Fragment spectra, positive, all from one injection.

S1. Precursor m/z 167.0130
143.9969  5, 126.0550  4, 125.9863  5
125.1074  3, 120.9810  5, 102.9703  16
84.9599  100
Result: Likely inorganic or metal-containing ion. RT = 4.2 min

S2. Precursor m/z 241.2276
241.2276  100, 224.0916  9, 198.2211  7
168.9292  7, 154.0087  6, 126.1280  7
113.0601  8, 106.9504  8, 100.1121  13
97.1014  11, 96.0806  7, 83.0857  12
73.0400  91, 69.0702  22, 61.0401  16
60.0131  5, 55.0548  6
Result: Ion C14H29N2O+, likely [M+H]+ of C14H28N2O; structure open. RT = 4.0 min.
Ranked candidates for C14H28N2O [M+H]+: 8% 4-undecylimidazolidin-2-one, CCCCCCCCCCCC1CNC(=O)N1; 7% 5,5-dipentyl-1,3-diazinan-2-one, CCCCCC1(CCCCC)CNC(=O)NC1; 4% 4,5,6-tri(propan-2-yl)-1,3-diazepan-2-one, CC(C)C1CNC(=O)NC(C(C)C)C1C(C)C; 3% CCCCCC1(CCCCC)CCNC(=O)N1 (in silico); 78% not listed
Assigned peaks: 55.0548: C4H7+; 69.0702: C5H9+; 73.0400: C2H5N2O+; 83.0857: C6H11+; 96.0806: C6H10N+; 97.1014: C7H13+; 100.1121: C6H14N+; 126.1280: C8H16N+; 198.2211: C13H28N+ (HNCO lost); 241.2276: C14H29N2O+ precursor

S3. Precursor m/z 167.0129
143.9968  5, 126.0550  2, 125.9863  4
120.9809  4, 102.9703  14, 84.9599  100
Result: Likely inorganic or metal-containing ion. RT = 3.8 min

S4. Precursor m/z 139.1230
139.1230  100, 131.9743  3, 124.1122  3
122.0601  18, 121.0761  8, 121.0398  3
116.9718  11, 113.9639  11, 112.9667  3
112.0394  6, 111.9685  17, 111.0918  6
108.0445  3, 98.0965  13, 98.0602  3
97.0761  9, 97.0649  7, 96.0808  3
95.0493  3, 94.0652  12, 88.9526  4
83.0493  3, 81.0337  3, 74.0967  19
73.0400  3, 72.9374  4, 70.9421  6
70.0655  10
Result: Best ion formula, uncertain: C8H15N2+. RT = 4.0 min

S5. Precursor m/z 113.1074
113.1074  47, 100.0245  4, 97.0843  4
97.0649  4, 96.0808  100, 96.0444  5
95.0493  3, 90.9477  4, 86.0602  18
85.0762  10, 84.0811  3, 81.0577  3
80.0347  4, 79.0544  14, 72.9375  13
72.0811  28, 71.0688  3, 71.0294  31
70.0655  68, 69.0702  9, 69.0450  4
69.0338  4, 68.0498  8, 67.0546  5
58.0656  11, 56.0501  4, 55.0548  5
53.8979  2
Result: Ion C6H13N2+, likely [M+H]+ of C6H12N2; structure open. RT = 3.8 min.
Assigned peaks: 55.0548: C4H7+ (C2H6N2 lost); 56.0501: C3H6N+ (C3H7N lost); 58.0656: C3H8N+ (C3H5N lost); 67.0546: C5H7+ (CH6N2 lost); 68.0498: C4H6N+ (C2H7N lost); 69.0450: C3H5N2+ (C3H8 lost); 69.0702: C5H9+ (CH4N2 lost); 70.0655: C4H8N+ (C2H5N lost); 72.0811: C4H10N+ (C2H3N lost); 85.0762: C4H9N2+ (C2H4 lost); 96.0808: C6H10N+ (NH3 lost); 113.1074: C6H13N2+ precursor

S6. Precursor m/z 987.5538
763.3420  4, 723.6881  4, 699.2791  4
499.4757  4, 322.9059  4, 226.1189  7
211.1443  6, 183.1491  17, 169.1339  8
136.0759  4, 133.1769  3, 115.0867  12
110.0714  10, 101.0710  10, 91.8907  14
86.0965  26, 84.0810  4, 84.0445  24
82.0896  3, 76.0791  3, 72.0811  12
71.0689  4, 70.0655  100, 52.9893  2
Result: Small ions: 169.1339 C9H17N2O+, 115.0867 C5H11N2O+, 110.0714 C5H8N3+, 101.0710 C4H9N2O+, 86.0965 C5H12N+, 84.0445 C4H6NO+, 72.0811 C4H10N+, 70.0655 C4H8N+. Often a marker: 86.0965 (leucine or isoleucine immonium), 84.0445 (glutamate or glutamine fragment), 70.0655 (proline immonium); isomers are possible. RT = 4.2 min

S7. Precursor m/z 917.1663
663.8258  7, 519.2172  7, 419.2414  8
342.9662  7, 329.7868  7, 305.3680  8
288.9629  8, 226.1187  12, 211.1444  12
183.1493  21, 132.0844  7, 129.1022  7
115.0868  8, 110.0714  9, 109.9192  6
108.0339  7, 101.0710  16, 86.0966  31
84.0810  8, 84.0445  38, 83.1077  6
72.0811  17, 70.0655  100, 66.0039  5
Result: Small ions: 129.1022 C6H13N2O+, 115.0868 C5H11N2O+, 110.0714 C5H8N3+, 101.0710 C4H9N2O+, 86.0966 C5H12N+, 84.0810 C5H10N+, 84.0445 C4H6NO+, 72.0811 C4H10N+, 70.0655 C4H8N+. Often a marker: 86.0966 (leucine or isoleucine immonium), 84.0445 (glutamate or glutamine fragment), 70.0655 (proline immonium); isomers are possible. RT = 3.9 min

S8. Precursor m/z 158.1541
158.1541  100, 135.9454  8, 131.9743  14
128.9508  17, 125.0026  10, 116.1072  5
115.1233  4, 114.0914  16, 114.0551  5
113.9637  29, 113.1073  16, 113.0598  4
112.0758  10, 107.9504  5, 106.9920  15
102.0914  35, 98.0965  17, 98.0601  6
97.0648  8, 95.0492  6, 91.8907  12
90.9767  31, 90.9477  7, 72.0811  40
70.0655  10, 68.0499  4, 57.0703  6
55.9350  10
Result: Ion C9H20NO+, likely [M+H]+ of C9H19NO; structure open. RT = 4.2 min

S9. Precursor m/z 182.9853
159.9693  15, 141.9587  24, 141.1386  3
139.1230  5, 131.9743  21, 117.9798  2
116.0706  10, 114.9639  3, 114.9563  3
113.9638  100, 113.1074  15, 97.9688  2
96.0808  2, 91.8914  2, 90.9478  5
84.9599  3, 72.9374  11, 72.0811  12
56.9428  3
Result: Likely inorganic or metal-containing ion. RT = 4.0 min

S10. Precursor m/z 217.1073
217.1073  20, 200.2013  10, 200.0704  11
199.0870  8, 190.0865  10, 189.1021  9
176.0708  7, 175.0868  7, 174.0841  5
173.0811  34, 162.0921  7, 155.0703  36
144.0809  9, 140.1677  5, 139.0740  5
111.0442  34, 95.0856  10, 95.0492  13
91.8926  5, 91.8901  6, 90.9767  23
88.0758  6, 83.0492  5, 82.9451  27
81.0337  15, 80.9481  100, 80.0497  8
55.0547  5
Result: Best ion formula, uncertain: C10H17O5+. This spectrum alone may not be enough to confirm it. Much of the strong signal is not assigned to this ion. RT = 4.0 min

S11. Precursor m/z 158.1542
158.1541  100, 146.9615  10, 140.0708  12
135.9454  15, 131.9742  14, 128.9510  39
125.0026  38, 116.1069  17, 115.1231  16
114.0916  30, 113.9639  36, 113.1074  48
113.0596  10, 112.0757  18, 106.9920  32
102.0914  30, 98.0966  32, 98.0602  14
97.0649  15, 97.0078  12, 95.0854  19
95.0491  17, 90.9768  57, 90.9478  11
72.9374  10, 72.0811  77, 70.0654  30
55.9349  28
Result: Ion C9H20NO+, likely [M+H]+ of C9H19NO; structure open. Much of the strong signal is not assigned to this ion. RT = 3.8 min

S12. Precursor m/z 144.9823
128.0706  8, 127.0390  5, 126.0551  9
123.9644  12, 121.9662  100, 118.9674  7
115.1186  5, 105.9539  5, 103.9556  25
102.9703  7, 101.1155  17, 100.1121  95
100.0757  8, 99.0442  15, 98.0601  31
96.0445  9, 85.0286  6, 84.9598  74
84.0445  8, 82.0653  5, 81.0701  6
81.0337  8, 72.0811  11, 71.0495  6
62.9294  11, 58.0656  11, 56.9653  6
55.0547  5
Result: Likely inorganic or metal-containing ion. A better scan would help confirm this. RT = 4.0 min

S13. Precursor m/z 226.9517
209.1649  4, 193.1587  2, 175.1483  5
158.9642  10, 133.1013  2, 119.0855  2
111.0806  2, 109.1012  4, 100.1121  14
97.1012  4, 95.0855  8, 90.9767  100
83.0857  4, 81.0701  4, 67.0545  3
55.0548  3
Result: Likely salt cluster ion: C3H3O6Na4+. RT = 4.1 min

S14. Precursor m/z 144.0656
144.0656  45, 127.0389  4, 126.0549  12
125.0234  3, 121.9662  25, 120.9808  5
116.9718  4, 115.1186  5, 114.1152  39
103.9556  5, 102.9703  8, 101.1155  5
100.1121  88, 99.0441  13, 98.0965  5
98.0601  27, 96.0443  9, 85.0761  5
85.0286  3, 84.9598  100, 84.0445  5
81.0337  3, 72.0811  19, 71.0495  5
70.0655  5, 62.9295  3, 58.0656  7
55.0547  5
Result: Ion formula C6H10NO3+; adduct and structure open. This ion alone may not settle the call. Much of the strong signal is not assigned to this ion. RT = 3.8 min

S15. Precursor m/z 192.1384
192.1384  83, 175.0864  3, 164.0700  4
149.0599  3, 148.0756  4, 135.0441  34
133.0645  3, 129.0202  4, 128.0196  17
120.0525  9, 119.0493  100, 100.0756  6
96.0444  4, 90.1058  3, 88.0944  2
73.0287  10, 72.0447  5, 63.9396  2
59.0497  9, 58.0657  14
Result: Likely DEET, CCN(CC)C(=O)c1cccc(C)c1 (C12H17NO, [M+H]+). RT = 3.8 min.
Ranked candidates for C12H17NO [M+H]+: 88% DEET, CCN(CC)C(=O)c1cccc(C)c1; 3% N,N-diethyl-4-methylbenzamide, CCN(CC)C(=O)c1ccc(C)cc1; 9% not listed
Assigned peaks: 58.0657: C3H8N+; 59.0497: C3H7O+; 72.0447: C3H6NO+; 96.0444: C5H6NO+ (C7H12 lost); 100.0756: C5H10NO+ (C7H8 lost); 119.0493: C8H7O+ (C4H11N lost); 148.0756: C9H10NO+ (C3H8 lost); 192.1384: C12H18NO+ precursor

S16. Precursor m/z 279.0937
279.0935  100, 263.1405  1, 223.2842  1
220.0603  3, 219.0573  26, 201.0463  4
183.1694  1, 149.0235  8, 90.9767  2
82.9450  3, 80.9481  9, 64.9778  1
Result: Best ion formula, uncertain: C18H16OP+. A better scan would help confirm this. RT = 4.0 min

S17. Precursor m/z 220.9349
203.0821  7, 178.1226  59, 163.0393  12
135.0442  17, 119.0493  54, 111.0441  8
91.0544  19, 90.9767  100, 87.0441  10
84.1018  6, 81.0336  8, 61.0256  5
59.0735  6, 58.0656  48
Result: Unassigned. RT = 3.8 min

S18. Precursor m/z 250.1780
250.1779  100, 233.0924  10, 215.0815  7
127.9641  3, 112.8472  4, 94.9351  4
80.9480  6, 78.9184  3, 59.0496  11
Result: Ion formula C13H25NNaO2+; adduct and structure open. This ion alone may not settle the call. RT = 4.0 min

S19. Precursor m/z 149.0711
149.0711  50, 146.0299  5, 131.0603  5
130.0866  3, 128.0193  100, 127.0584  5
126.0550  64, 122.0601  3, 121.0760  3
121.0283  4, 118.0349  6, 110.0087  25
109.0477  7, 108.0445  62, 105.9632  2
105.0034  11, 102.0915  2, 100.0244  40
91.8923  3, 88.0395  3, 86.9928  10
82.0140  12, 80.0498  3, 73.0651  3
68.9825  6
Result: Ion formula C8H9N2O+; adduct and structure open. A better scan would help confirm this. Much of the strong signal is not assigned to this ion. RT = 3.8 min

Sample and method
MS platform: Q Exactive
Study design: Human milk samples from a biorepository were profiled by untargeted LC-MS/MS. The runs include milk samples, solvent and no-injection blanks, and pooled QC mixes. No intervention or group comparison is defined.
Run type: blank
Method: no injection blank
